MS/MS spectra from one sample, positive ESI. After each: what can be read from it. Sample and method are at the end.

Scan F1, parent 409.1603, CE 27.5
409.160:100[C19H25N2O8+ precursor] 271.107:33[C15H15N2O3+ loss of C4H10O5] 391.149:25[C19H23N2O7+ loss of H2O] 341.113:17[C18H17N2O5+ loss of CH8O3] 162.022:13 373.139:12[C19H21N2O6+ loss of 2 H2O] 323.102:9[C18H15N2O4+ loss of CH10O4] 116.017:8 239.081:8 268.084:8 243.113:8[C14H15N2O2+ loss of C5H10O6] 253.097:8 267.113:7[C16H15N2O2+ loss of C3H10O6] 313.117:7[C14H19NO7+•] 241.097:6[C14H13N2O2+ loss of C5H12O6] 55.055:6[C4H7+] 263.114:6[C11H19O7+ loss of C8H6N2O] 225.102:6[C14H13N2O+ loss of C5H12O7] 239.117:5 83.086:5[C6H11+] 285.123:5[C16H17N2O3+ loss of C3H8O5] 211.087:5[C13H11N2O+ loss of C6H14O7]
Annotation: Ion formula probably C19H25N2O8+.

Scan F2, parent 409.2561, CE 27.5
409.256:100[C21H38NaO6+ precursor] 67.055:4[C5H7+] 109.101:2[C8H13+] 81.070:1[C6H9+] 93.070:1[C7H9+] 107.086:1[C8H11+] 79.055:1[C6H7+] 95.086:1[C7H11+] 105.070:1[C8H9+] 135.117:1[C10H15+] 55.055:1[C4H7+] 91.055:1[C7H7+] 121.101:1[C9H13+] 57.034:1[C3H5O+] 295.150:1 173.117:1[C9H17O3+] 95.050:1[C6H7O+] 131.086:1[C10H11+] 69.071:1[C5H9+] 309.167:1[C15H26NaO5+ loss of C6H12O] 338.761:1
Annotation: C21H38NaO6+; most likely C21H38O6 as [M+Na]+. No structure assigned.

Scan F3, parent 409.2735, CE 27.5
105.070:100[C8H9+] 221.153:71[C14H21O2+ loss of C13H16O] 119.086:63[C9H11+] 93.070:52[C7H9+] 95.050:51[C6H7O+] 91.055:42[C7H7+] 165.091:40[C10H13O2+] 409.273:39[C27H37O3+ precursor] 147.117:37[C11H15+] 81.071:34[C6H9+] 145.101:34[C11H13+] 95.086:33[C7H11+] 67.055:28[C5H7+] 175.112:26[C12H15O+] 107.086:25[C8H11+] 131.085:22[C10H11+] 55.055:22[C4H7+] 79.055:21[C6H7+] 123.081:21[C8H11O+] 133.101:21[C10H13+] 147.080:20[C10H11O+] 121.101:19[C9H13+]
Annotation: C27H37O3+; most likely C27H36O3 as [M+H]+. No structure assigned.
Possible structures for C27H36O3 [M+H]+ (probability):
  Apo-10'-violaxanthal, CC(C=CC=O)=CC=CC=C(C)C=CC=C(C)C=CC12OC1(C)CC(O)CC2(C)C: 0.23
  CC(C=CC=O)=CC=CC=C(C)C=CC=C(C)C1C=C2C(C)(C)CC(O)CC2(C)O1 (in silico): 0.05
  CC(=O)CCCC(C)(C)C(=O)C=CC(C)=CC=CC(C)=CC=CC=C(C)C=CC=O: 0.03
  none of these: 0.69

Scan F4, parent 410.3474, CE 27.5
89.060:100 133.086:41 57.071:35[C4H9+] 71.086:24[C5H11+] 239.148:22[C10H23O6+ loss of C11H25N] 85.102:16[C6H13+] 393.320:15[C21H45O6+ loss of NH3] 105.070:10[C8H9+] 177.112:7 119.086:6[C9H11+] 95.050:6[C6H7O+] 73.065:5[C4H9O+] 222.157:5 55.055:5[C4H7+] 93.071:5[C7H9+] 81.070:4[C6H9+] 243.232:4 106.073:4 120.089:4 165.091:4 151.076:3 99.117:3
Annotation: Tentatively 2-[2-[2-[2-(2-undecoxyethoxy)ethoxy]ethoxy]ethoxy]ethanol, CCCCCCCCCCCOCCOCCOCCOCCOCCO or a related isomer (C21H44O6, [M+NH4]+). Class: Organooxygen compounds.
Possible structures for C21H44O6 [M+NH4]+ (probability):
  2-[2-[2-[2-(2-undecoxyethoxy)ethoxy]ethoxy]ethoxy]ethanol, CCCCCCCCCCCOCCOCCOCCOCCOCCO: 0.55
  CC(C)CCCCCCCCOCCOCCOCCOCCOCCO: 0.06
  CCCCCCCC(C)CCOCCOCCOCCOCCOCCO: 0.05
  CCC(C)CCCCCCCOCCOCCOCCOCCOCCO: 0.05
  none of these: 0.29

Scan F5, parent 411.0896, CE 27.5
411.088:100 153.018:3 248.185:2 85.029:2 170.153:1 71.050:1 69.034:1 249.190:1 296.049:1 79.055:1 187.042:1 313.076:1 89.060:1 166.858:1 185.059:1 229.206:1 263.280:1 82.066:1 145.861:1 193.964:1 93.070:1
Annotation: Fragments with one fitting formula: 93.070 C7H9+, 89.060 C4H9O2+, 85.029 C4H5O2+, 71.050 C4H7O+, 69.034 C4H5O+. Commonly read as 89.060 (polyethylene glycol unit), though other structures fit.

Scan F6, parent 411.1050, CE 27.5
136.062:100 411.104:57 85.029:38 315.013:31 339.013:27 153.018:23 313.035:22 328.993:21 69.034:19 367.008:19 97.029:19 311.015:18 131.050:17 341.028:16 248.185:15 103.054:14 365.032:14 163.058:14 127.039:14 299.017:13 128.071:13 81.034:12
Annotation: Ion formula probably C20H20NaO8+.

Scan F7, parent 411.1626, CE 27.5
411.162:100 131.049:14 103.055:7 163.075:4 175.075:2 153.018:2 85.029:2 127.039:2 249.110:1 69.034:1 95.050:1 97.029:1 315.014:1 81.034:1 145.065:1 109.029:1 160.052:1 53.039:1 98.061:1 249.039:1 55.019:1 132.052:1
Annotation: Ranked ion formulas (unconfirmed): C18H28NaO9+ (score 0.25, explains 77%). Fragments with one fitting formula: 127.039 C6H7O3+, 109.029 C6H5O2+, 103.055 C8H7+, 97.029 C5H5O2+, 95.050 C6H7O+, 85.029 C4H5O2+.

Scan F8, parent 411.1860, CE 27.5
129.055:100[C6H9O3+] 59.050:52[C3H7O+] 147.065:24[C6H11O4+] 115.039:20[C5H7O3+] 101.060:18[C5H9O2+] 131.049:12[C9H7O+] 109.029:7[C6H5O2+] 81.034:6[C5H5O+] 127.039:6[C6H7O3+] 103.076:5[C5H11O2+] 163.075:5[C10H11O2+] 273.096:5 85.065:5[C5H9O+] 97.029:4[C5H5O2+] 55.936:4 55.976:3
Annotation: Ion formula probably C17H31O11+.

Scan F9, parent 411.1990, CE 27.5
411.198:100[C19H32NaO8+ precursor] 249.145:1 69.071:1[C5H9+] 107.086:1[C8H11+] 95.086:1[C7H11+] 105.070:1[C8H9+] 393.277:1 93.070:1[C7H9+] 81.070:1[C6H9+] 91.055:1[C7H7+] 97.065:1[C6H9O+] 119.086:1[C9H11+] 143.085:1[C11H11+] 175.111:1[C12H15O+]
Annotation: Ion formula probably C19H32NaO8+.

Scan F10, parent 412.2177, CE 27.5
85.029:100[C4H5O2+] 69.034:98[C4H5O+] 133.050:96[C5H9O4+] 115.039:88[C5H7O3+] 97.029:83[C5H5O2+] 87.045:66[C4H7O2+] 145.049:28[C6H9O4+] 57.034:26[C3H5O+] 127.039:19[C6H7O3+] 163.060:13[C6H11O5+] 150.076:11[C5H12NO4+] 153.018:10[C7H5O4+] 81.034:7[C5H5O+] 61.029:7[C2H5O2+] 99.045:6[C5H7O2+] 167.106:6 83.086:6[C6H11+] 197.117:6[C11H17O3+] 259.082:5 55.055:5[C4H7+] 71.050:5[C4H7O+] 59.050:5[C3H7O+]
Annotation: Tentatively CC(C)=CCCOC1OC(COC2OCC(O)(CO)C2O)C(O)C(O)C1O or a related isomer (C17H30O10, [M+NH4]+).

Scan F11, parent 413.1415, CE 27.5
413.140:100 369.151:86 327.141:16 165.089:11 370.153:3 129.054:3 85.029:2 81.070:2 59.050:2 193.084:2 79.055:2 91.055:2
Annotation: Ranked ion formulas (unconfirmed): C17H26NaO10+ (score 0.54, explains 86%). Top candidate: [M+Na]+ of C17H26O10. Under C17H26NaO10+: fragments: 369.151 C16H26NaO8+, 327.141 C14H24NaO7+, 165.089 C8H14NaO2+. Mass differences fit CO2 to 369.151, C3H2O3 to 327.141.

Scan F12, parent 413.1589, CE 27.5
413.159:100[C23H25O7+ precursor] 395.149:61[C23H23O6+ loss of H2O] 363.122:28[C22H19O5+ loss of CH6O2] 145.065:10[C10H9O+] 302.093:9 303.100:8 367.117:8[C21H19O6+ loss of C2H6O] 341.139:8[C20H21O5+ loss of C3H4O2] 348.098:8 117.070:7[C9H9+] 177.091:6[C11H13O2+] 273.055:6 381.131:6 167.070:6[C9H11O3+] 319.096:6[C20H15O4+ loss of C3H10O3] 385.164:6[C22H25O6+ loss of CO] 305.081:6 274.099:6 335.091:5[C20H15O5+ loss of C3H10O2] 380.124:5 275.107:4[C19H15O2+ loss of C4H10O5] 291.064:4
Annotation: Ion formula probably C23H25O7+.

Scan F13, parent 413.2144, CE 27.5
413.214:100[C19H34NaO8+ precursor] 203.053:1[C6H12NaO6+] 153.018:1[C7H5O4+] 369.151:1 124.076:1
Annotation: Ion formula probably C19H34NaO8+.
Possible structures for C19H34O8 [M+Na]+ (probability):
  7-Megastigmene-3,6,9-triol 9-glucoside, CC(C=CC1(O)C(C)CC(O)CC1(C)C)OC1OC(CO)C(O)C(O)C1O: 0.42
  none of these: 0.58

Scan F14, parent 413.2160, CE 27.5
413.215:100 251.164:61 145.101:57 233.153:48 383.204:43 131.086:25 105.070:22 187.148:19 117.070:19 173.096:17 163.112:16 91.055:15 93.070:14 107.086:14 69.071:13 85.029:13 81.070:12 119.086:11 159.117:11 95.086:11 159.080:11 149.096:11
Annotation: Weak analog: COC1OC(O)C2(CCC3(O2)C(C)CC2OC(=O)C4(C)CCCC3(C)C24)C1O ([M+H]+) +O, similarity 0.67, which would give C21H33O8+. Ranked ion formulas (unconfirmed): C21H33O8+ (score 0.48, explains 93%). Mass differences fit C6H10O5 to 251.164, C6H12O6 to 233.153. Fragments with one fitting formula: 163.112 C11H15O+, 159.117 C12H15+, 145.101 C11H13+, 131.086 C10H11+, 119.086 C9H11+, 117.070 C9H9+, 107.086 C8H11+, 105.070 C8H9+, 95.086 C7H11+, 93.070 C7H9+, 91.055 C7H7+, 85.029 C4H5O2+, 81.070 C6H9+, 69.071 C5H9+. Commonly read as 91.055 (benzyl or tropylium), though other structures fit.

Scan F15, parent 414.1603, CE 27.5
203.091:100[C9H15O5+] 129.055:67[C6H9O3+] 59.050:50[C3H7O+] 153.018:29[C7H5O4+] 101.060:19[C5H9O2+] 206.117:8[C12H16NO2+] 57.034:8[C3H5O+] 234.112:8 115.039:6[C5H7O3+] 85.029:6[C4H5O2+] 252.122:6 95.013:4 141.018:4 204.094:4 69.034:3 130.058:3 70.033:3 85.065:3 87.044:2 171.065:2 143.034:2
Annotation: C15H28NO12+; most likely C15H24O12 as [M+NH4]+. No structure assigned.

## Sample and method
Source given for the study: Stachyurus yunnanensis
Mass spectrometer: Q Exactive
Study: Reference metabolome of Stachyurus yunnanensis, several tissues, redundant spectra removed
